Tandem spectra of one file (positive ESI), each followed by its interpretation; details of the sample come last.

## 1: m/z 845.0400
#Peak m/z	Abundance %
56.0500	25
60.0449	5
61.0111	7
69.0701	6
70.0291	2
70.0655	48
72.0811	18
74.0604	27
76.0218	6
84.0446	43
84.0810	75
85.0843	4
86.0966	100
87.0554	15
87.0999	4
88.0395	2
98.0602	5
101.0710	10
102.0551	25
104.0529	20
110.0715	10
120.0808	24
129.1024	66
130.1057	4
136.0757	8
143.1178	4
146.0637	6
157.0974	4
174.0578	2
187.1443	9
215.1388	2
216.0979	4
Small ions: 136.0757 C8H10NO+, 129.1024 C6H13N2O+, 120.0808 C8H10N+, 110.0715 C5H8N3+, 102.0551 C4H8NO2+, 101.0710 C4H9N2O+, 87.0554 C3H7N2O+, 86.0966 C5H12N+, 84.0810 C5H10N+, 84.0446 C4H6NO+, 74.0604 C3H8NO+, 72.0811 C4H10N+, 70.0655 C4H8N+, 69.0701 C5H9+, 56.0500 C3H6N+. Possible markers: 120.0808 (phenylalanine immonium), 86.0966 (leucine or isoleucine immonium), 84.0810 (lysine or pipecolate immonium). It comes off at 4.0 min.

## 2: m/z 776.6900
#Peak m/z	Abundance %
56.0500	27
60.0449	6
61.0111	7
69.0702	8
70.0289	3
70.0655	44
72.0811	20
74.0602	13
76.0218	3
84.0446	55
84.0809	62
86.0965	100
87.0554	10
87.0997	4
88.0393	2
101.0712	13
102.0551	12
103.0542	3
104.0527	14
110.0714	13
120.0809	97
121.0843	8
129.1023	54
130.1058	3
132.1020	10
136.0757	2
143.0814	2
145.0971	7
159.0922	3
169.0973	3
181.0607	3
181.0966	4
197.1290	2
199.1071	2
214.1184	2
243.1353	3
Small ions: 145.0971 C6H13N2O2+, 132.1020 C6H14NO2+, 129.1023 C6H13N2O+, 120.0809 C8H10N+, 110.0714 C5H8N3+, 102.0551 C4H8NO2+, 101.0712 C4H9N2O+, 87.0554 C3H7N2O+, 86.0965 C5H12N+, 84.0809 C5H10N+, 84.0446 C4H6NO+, 74.0602 C3H8NO+, 72.0811 C4H10N+, 70.0655 C4H8N+, 69.0702 C5H9+, 60.0449 C2H6NO+, 56.0500 C3H6N+. Possible markers: 120.0809 (phenylalanine immonium), 86.0965 (leucine or isoleucine immonium), 84.0809 (lysine or pipecolate immonium). It comes off at 4.1 min.

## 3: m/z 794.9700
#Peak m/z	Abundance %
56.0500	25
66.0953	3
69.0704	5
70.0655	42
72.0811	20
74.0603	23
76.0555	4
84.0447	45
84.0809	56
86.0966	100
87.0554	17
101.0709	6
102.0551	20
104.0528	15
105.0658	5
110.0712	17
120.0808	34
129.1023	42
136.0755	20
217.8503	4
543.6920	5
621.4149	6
Small ions: 129.1023 C6H13N2O+, 120.0808 C8H10N+, 110.0712 C5H8N3+, 105.0658 C3H9N2O2+, 102.0551 C4H8NO2+, 101.0709 C4H9N2O+, 87.0554 C3H7N2O+, 86.0966 C5H12N+, 84.0809 C5H10N+, 84.0447 C4H6NO+, 74.0603 C3H8NO+, 72.0811 C4H10N+, 70.0655 C4H8N+, 56.0500 C3H6N+. Possible markers: 120.0808 (phenylalanine immonium), 110.0712 (histidine immonium), 86.0966 (leucine or isoleucine immonium). It comes off at 5.9 min.

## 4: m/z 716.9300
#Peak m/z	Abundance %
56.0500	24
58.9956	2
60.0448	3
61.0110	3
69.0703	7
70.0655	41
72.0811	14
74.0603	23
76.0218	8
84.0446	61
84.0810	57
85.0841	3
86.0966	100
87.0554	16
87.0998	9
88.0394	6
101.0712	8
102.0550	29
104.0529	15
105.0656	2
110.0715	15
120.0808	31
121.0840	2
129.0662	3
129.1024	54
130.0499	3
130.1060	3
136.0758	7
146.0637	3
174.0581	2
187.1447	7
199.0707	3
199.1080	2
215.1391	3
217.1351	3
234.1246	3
Small ions: 136.0758 C8H10NO+, 129.1024 C6H13N2O+, 120.0808 C8H10N+, 110.0715 C5H8N3+, 102.0550 C4H8NO2+, 101.0712 C4H9N2O+, 88.0394 C3H6NO2+, 87.0554 C3H7N2O+, 86.0966 C5H12N+, 84.0810 C5H10N+, 84.0446 C4H6NO+, 74.0603 C3H8NO+, 72.0811 C4H10N+, 70.0655 C4H8N+, 69.0703 C5H9+, 56.0500 C3H6N+. Possible markers: 120.0808 (phenylalanine immonium), 86.0966 (leucine or isoleucine immonium), 84.0810 (lysine or pipecolate immonium). It comes off at 4.0 min.

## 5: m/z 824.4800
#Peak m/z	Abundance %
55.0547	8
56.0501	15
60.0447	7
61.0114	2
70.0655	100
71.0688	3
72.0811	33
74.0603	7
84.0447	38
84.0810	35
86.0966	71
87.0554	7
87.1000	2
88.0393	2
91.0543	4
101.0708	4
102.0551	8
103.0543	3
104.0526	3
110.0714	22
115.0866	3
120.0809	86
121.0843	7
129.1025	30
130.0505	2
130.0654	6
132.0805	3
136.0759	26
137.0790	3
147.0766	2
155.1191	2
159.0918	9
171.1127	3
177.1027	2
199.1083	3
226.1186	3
Small ions: 159.0918 C10H11N2+, 136.0759 C8H10NO+, 130.0654 C9H8N+, 129.1025 C6H13N2O+, 120.0809 C8H10N+, 110.0714 C5H8N3+, 102.0551 C4H8NO2+, 87.0554 C3H7N2O+, 86.0966 C5H12N+, 84.0810 C5H10N+, 84.0447 C4H6NO+, 74.0603 C3H8NO+, 72.0811 C4H10N+, 70.0655 C4H8N+, 60.0447 C2H6NO+, 56.0501 C3H6N+, 55.0547 C4H7+. Possible markers: 136.0759 (tyrosine immonium), 120.0809 (phenylalanine immonium), 110.0714 (histidine immonium). It comes off at 5.1 min.

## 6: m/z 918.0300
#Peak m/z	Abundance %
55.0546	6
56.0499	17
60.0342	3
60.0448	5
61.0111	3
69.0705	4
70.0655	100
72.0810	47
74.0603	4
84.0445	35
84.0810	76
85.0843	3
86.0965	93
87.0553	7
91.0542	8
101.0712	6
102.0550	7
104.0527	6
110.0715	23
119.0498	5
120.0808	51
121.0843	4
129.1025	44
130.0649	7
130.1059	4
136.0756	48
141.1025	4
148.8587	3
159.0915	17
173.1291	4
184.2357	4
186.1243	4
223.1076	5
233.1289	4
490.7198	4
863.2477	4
Small ions: 159.0915 C10H11N2+, 130.0649 C9H8N+, 129.1025 C6H13N2O+, 120.0808 C8H10N+, 110.0715 C5H8N3+, 102.0550 C4H8NO2+, 101.0712 C4H9N2O+, 91.0542 C7H7+, 87.0553 C3H7N2O+, 86.0965 C5H12N+, 84.0810 C5H10N+, 84.0445 C4H6NO+, 72.0810 C4H10N+, 70.0655 C4H8N+, 60.0448 C2H6NO+, 56.0499 C3H6N+, 55.0546 C4H7+. Possible markers: 159.0915 (tryptophan immonium), 120.0808 (phenylalanine immonium), 110.0715 (histidine immonium). It comes off at 4.7 min.

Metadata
Organism or sample type: Mus musculus
Acquired on: Q Exactive
Method: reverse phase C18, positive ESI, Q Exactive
Extract: methanol-water (1:1)
Material: pancreas
Title: ABX 3D Mouse Plates 1-16
